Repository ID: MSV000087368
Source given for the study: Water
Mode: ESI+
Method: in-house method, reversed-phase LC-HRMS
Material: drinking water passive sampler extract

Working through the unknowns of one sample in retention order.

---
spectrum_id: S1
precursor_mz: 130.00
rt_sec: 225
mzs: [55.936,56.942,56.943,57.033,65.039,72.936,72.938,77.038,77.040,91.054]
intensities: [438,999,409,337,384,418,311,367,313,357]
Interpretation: Unknown.

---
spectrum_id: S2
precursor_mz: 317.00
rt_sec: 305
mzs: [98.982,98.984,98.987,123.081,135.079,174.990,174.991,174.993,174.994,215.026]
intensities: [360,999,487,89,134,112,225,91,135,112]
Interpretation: No annotation.

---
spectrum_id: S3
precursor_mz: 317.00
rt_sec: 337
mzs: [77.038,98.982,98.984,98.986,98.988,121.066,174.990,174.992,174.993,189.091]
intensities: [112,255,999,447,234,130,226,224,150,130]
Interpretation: By mass alone: 77.038 C6H5+.

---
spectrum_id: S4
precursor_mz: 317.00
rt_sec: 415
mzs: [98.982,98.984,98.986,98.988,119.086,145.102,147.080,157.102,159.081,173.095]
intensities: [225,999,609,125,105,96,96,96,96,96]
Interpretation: No annotation.

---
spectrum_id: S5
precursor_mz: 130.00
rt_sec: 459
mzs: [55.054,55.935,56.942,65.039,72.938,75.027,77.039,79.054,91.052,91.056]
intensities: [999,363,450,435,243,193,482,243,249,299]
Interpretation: No annotation.

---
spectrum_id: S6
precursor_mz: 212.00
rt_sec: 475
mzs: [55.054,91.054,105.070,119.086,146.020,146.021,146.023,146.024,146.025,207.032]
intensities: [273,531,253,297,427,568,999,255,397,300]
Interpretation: Unassigned.

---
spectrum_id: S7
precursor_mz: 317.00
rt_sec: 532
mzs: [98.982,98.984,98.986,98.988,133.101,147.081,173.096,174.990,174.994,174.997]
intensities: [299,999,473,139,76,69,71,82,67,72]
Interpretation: No annotation.

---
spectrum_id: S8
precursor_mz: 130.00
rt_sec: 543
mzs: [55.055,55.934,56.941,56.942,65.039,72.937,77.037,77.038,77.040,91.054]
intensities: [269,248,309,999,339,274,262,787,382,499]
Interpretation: No annotation.

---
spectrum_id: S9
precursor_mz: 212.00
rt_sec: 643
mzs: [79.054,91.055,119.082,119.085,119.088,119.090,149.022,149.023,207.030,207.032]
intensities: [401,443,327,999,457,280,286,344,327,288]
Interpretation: Not annotated.

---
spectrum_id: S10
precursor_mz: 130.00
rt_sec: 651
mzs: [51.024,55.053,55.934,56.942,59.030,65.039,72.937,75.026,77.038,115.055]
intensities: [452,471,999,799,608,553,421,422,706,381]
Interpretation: Not annotated.

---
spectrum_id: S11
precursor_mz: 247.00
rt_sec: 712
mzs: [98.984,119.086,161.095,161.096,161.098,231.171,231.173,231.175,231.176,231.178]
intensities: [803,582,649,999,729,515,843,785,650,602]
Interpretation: Not annotated.

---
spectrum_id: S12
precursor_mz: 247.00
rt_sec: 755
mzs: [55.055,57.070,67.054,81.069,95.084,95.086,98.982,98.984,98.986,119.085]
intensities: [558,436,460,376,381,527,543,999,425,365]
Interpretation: Unknown.

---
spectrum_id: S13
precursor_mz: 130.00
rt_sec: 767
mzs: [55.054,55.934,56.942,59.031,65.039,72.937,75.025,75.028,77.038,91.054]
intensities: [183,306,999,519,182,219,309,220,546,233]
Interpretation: No confident match or formula.

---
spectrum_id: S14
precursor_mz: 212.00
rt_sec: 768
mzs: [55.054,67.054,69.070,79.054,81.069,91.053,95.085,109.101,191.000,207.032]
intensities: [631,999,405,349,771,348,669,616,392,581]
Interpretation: Not annotated.

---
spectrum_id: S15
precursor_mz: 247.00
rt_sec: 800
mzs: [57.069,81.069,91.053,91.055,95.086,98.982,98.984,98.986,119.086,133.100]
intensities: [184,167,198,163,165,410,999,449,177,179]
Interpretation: Unknown.

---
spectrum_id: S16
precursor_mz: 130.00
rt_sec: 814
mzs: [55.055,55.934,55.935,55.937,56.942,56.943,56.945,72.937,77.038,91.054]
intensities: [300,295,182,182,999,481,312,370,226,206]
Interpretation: No confident match or formula.

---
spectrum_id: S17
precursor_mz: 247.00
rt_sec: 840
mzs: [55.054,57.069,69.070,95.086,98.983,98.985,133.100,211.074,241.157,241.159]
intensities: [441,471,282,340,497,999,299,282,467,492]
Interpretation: By mass alone: 55.054 C4H7+.

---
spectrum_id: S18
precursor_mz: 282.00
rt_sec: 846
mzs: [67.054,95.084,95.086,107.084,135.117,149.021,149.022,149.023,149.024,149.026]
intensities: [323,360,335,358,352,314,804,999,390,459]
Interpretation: By mass alone: 67.054 C5H7+.

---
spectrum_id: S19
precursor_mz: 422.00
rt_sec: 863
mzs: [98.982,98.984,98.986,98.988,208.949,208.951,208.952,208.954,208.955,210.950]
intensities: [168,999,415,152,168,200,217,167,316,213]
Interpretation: Reads as inorganic or metal-containing ion. This scan alone may not settle the call. (p = 0.78)

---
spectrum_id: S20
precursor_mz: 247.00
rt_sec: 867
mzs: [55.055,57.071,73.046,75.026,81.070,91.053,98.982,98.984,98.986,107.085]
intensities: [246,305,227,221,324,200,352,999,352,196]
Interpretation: Unknown.

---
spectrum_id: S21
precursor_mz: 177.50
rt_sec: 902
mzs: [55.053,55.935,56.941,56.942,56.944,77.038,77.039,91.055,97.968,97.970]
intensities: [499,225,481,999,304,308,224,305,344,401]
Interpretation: Unassigned.

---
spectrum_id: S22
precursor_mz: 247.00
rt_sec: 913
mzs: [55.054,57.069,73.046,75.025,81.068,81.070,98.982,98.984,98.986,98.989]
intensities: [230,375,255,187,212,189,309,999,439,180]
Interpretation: By mass alone: 55.054 C4H7+.

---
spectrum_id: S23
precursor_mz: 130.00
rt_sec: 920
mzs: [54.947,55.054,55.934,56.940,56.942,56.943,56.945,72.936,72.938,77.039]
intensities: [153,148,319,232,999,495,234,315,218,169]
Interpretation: Unassigned.

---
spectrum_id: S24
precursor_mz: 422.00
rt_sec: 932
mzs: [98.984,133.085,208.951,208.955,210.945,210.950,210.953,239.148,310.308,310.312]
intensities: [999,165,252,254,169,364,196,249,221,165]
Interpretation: Reads as inorganic or metal-containing ion. This scan alone may not settle the call. (p = 0.78)

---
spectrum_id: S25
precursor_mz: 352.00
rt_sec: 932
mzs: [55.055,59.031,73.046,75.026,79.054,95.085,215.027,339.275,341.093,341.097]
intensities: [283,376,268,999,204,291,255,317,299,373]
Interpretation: By mass alone: 79.054 C6H7+.

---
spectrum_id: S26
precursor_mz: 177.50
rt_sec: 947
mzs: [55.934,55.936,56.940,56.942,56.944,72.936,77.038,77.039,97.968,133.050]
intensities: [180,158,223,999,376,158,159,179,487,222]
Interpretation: No confident match or formula.

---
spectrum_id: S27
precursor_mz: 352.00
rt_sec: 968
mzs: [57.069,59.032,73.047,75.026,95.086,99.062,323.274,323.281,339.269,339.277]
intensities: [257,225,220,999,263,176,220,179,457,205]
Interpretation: By mass alone: 95.086 C7H11+.

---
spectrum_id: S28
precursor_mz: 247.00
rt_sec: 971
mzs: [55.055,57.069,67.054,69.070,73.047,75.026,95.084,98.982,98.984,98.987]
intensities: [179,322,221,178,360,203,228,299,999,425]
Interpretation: By mass alone: 55.055 C4H7+.

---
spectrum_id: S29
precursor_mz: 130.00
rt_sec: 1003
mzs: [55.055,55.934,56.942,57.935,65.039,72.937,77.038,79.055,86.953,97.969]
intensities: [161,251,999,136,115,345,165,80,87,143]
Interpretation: No annotation.

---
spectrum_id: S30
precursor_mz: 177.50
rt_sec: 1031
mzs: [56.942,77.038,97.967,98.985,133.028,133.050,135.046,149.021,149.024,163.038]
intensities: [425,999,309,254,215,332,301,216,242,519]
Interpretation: Unknown.

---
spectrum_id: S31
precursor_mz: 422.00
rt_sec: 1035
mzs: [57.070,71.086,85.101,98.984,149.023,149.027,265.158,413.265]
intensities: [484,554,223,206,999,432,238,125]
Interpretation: By mass alone: 85.101 C6H13+, 71.086 C5H11+, 57.070 C4H9+.

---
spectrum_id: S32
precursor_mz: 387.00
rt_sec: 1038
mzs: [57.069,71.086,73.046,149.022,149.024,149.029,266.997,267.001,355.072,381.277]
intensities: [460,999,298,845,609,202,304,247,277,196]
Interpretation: By mass alone: 71.086 C5H11+.

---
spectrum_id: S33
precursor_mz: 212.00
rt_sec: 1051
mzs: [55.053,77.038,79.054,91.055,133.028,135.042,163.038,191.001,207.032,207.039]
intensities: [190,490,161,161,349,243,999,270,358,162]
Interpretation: By mass alone: 77.038 C6H5+.

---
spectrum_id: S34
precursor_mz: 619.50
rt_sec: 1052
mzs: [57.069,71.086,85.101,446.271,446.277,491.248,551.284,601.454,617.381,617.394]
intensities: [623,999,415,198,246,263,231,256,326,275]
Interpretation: By mass alone: 85.101 C6H13+, 71.086 C5H11+, 57.069 C4H9+.
